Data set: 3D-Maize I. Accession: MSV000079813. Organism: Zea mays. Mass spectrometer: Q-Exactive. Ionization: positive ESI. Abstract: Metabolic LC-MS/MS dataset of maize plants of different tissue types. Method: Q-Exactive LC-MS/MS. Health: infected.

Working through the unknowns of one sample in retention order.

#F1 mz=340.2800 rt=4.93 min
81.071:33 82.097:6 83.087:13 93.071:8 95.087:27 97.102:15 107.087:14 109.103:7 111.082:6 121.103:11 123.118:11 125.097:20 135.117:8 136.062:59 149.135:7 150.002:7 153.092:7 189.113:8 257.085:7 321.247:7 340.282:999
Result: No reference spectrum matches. Formula: undetermined. By mass alone: 135.117 C10H15+.

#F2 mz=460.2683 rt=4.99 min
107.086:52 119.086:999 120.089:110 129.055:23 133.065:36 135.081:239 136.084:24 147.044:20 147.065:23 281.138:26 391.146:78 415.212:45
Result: C26H38NO6+; most likely C26H34O6 as [M+NH4]+. No structure assigned. A better scan would help confirm this. Confidence 0.71.
Fragment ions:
415.212 = C24H31O6+
135.081 = C9H11O+
119.086 = C9H11+
107.086 = C8H11+

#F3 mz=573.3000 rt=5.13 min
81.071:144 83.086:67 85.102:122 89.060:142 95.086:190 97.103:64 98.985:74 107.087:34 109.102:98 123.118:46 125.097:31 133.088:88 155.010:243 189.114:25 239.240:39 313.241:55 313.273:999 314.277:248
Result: Likely the lipid LPI 16:0 (C25H49O12P, [M+H]+). Confidence 0.72.
Fragment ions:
313.273 = C19H37O3+
155.010 = C3H8O5P+
109.102 = C8H13+
98.985 = H4O4P+
95.086 = C7H11+
89.060 = C4H9O2+
85.102 = C6H13+
83.086 = C6H11+

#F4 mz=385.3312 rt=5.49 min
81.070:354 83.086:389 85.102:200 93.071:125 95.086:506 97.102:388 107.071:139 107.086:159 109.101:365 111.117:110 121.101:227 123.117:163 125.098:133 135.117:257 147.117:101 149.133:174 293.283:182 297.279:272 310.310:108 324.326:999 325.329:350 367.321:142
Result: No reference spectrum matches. Formula: undetermined. Mass differences fit H2O to 367.321. By mass alone: 149.133 C11H17+, 147.117 C11H15+, 135.117 C10H15+, 123.117 C9H15+, 121.101 C9H13+, 111.117 C8H15+, 109.101 C8H13+, 107.086 C8H11+, 107.071 C4H11O3+, 97.102 C7H13+, 95.086 C7H11+, 85.102 C6H13+, 83.086 C6H11+, 81.070 C6H9+.

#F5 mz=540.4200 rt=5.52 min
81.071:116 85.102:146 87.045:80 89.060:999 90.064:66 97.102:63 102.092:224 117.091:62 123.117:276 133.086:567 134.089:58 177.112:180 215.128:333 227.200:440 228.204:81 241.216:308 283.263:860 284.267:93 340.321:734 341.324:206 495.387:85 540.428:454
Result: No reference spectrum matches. Formula: undetermined. By mass alone: 123.117 C9H15+, 117.091 C6H13O2+, 102.092 C5H12NO+, 97.102 C7H13+, 89.060 C4H9O2+, 87.045 C4H7O2+, 85.102 C6H13+, 81.071 C6H9+.

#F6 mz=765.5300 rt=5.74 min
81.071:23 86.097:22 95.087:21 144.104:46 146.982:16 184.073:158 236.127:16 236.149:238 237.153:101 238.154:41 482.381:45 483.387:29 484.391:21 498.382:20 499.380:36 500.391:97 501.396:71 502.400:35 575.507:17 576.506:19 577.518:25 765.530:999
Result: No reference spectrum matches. Formula: undetermined. By mass alone: 86.097 C5H12N+, 81.071 C6H9+.

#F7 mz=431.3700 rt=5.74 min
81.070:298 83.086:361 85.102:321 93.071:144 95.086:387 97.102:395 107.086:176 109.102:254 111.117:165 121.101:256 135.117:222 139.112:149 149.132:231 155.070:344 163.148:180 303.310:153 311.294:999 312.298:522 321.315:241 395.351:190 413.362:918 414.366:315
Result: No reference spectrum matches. Formula: undetermined. Mass differences fit 2 H2O to 395.351. By mass alone: 163.148 C12H19+, 149.132 C11H17+, 135.117 C10H15+, 121.101 C9H13+, 111.117 C8H15+, 109.102 C8H13+, 107.086 C8H11+, 97.102 C7H13+, 95.086 C7H11+, 93.071 C7H9+, 85.102 C6H13+, 83.086 C6H11+, 81.070 C6H9+.

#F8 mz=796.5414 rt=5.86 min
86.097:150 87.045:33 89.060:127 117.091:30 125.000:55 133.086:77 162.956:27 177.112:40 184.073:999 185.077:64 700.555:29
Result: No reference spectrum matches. Formula: undetermined. By mass alone: 89.060 C4H9O2+, 86.097 C5H12N+.

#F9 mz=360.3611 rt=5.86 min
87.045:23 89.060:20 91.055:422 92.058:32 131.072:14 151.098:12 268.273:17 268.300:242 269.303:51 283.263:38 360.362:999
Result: [M]+ of C25H46N; probably Cetalkonium, CCCCCCCCCCCCCCCC[N+](C)(C)Cc1ccccc1 or a near isomer. Class: Benzene and substituted derivatives. A better scan would help confirm this. Confidence 0.84.
Ranked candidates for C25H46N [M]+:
Cetalkonium, CCCCCCCCCCCCCCCC[N+](C)(C)Cc1ccccc1 0.84
not listed 0.16
Fragment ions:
360.362 = C25H46N+ (precursor)
268.300 = C18H38N+
91.055 = C7H7+

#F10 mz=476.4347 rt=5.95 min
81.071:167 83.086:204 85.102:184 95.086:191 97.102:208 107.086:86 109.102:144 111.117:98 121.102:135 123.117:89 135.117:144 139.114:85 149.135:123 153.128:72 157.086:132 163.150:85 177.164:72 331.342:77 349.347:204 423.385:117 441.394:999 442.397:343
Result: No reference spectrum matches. Formula: undetermined. By mass alone: 153.128 C10H17O+, 135.117 C10H15+, 123.117 C9H15+, 121.102 C9H13+, 111.117 C8H15+, 109.102 C8H13+, 107.086 C8H11+, 97.102 C7H13+, 95.086 C7H11+, 85.102 C6H13+, 83.086 C6H11+, 81.071 C6H9+.

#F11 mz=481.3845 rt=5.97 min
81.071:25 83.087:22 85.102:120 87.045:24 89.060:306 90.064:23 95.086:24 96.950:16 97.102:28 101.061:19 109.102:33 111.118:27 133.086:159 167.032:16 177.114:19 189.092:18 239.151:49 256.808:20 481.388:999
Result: A weak lead: MG 24:0;O, C27H54O5, [M+Na]+. Another ion of the same compound would help confirm this. Confidence 0.57.
Fragment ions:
481.388 = C27H54NaO5+ (precursor)
109.102 = C8H13+
97.102 = C7H13+
95.086 = C7H11+
85.102 = C6H13+

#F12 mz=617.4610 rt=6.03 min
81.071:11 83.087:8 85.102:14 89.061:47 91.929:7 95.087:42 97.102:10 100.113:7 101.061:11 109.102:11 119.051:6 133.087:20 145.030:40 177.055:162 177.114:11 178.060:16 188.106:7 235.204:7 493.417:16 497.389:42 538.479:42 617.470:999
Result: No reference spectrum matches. Formula: undetermined. By mass alone: 133.087 C6H13O3+, 109.102 C8H13+.

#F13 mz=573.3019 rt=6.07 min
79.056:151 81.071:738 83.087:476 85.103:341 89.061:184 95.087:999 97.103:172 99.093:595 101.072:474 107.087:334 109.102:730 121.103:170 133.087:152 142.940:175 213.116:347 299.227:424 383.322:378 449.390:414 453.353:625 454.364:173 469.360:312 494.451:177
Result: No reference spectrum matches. Formula: undetermined. By mass alone: 109.102 C8H13+, 81.071 C6H9+.

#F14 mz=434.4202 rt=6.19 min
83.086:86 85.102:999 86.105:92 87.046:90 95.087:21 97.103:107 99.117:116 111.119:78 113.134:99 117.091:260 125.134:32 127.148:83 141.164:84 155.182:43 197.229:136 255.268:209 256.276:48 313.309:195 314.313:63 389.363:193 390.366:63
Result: Best ion formula, uncertain: C25H56NO4+. Confidence 0.59.
Fragment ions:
389.363 = C23H49O4+
141.164 = C10H21+
127.148 = C9H19+
117.091 = C6H13O2+
99.117 = C7H15+
85.102 = C6H13+
83.086 = C6H11+

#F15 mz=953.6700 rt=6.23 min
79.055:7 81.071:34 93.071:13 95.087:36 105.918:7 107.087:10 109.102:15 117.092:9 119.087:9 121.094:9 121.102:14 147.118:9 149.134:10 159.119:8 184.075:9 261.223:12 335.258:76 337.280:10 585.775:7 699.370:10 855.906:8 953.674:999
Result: Best ion formula, uncertain: C48H98NaO16+. Another ion of the same compound would help confirm this.

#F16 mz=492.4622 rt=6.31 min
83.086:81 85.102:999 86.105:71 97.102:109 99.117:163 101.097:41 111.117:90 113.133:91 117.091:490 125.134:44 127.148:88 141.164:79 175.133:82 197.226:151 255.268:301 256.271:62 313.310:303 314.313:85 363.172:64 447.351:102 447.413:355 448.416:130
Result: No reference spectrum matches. Formula: undetermined. By mass alone: 141.164 C10H21+, 127.148 C9H19+, 117.091 C6H13O2+, 113.133 C8H17+, 111.117 C8H15+, 99.117 C7H15+, 97.102 C7H13+, 85.102 C6H13+, 83.086 C6H11+.

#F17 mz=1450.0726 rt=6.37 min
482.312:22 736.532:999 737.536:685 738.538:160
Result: Best ion formula, uncertain: C80H150N2NaO18+. Another ion of the same compound would help confirm this. Some main peaks are unassigned, so the spectrum may be mixed.

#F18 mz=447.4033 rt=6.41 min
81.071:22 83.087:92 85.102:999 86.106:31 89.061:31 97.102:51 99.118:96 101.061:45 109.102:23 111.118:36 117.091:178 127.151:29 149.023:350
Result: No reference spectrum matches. Formula: undetermined. By mass alone: 117.091 C6H13O2+, 85.102 C6H13+.

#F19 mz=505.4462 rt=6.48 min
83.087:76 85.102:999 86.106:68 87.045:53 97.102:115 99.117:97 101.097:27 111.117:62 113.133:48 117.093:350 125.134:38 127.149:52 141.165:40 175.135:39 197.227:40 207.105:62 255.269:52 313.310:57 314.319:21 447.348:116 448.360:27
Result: Best ion formula, uncertain: C29H61O6+. Another ion of the same compound would help confirm this. Confidence 0.77.
Fragment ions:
313.310 = C20H41O2+
255.269 = C17H35O+
197.227 = C14H29+
127.149 = C9H19+
113.133 = C8H17+
111.117 = C8H15+
99.117 = C7H15+
97.102 = C7H13+
87.045 = C4H7O2+
85.102 = C6H13+

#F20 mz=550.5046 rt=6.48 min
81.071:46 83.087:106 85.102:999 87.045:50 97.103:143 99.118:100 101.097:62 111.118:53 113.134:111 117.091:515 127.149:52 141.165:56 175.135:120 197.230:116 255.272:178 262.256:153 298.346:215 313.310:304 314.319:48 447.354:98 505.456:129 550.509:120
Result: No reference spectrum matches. Formula: undetermined. By mass alone: 127.149 C9H19+, 117.091 C6H13O2+, 85.102 C6H13+.

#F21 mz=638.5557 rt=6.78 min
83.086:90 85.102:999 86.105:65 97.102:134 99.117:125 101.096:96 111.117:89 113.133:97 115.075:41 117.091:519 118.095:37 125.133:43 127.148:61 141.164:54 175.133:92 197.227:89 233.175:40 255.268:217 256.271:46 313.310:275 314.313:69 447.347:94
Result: C35H76NO8+; most likely C35H72O8 as [M+NH4]+. No structure assigned. Confidence 0.83.
Ranked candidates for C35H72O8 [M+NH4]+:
CCCCCCCCCCCCCCOCC(C)OCC(C)OCC(C)OCC(C)OCC(C)OCC(C)OCC(C)O (in silico) 0.18
not listed 0.82
Fragment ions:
313.310 = C20H41O2+
255.268 = C17H35O+
233.175 = C12H25O4+
197.227 = C14H29+
175.133 = C9H19O3+
141.164 = C10H21+
127.148 = C9H19+
125.133 = C9H17+
117.091 = C6H13O2+
115.075 = C6H11O2+
113.133 = C8H17+
111.117 = C8H15+
101.096 = C6H13O+
99.117 = C7H15+
97.102 = C7H13+
85.102 = C6H13+
83.086 = C6H11+

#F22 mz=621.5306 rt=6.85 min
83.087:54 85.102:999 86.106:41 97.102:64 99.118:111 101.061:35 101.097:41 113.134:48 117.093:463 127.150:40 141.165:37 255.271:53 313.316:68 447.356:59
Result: Best ion formula, uncertain: C35H73O8+. Another ion of the same compound would help confirm this. Confidence 0.80.
Fragment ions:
113.134 = C8H17+
101.097 = C6H13O+
97.102 = C7H13+
85.102 = C6H13+
83.087 = C6H11+
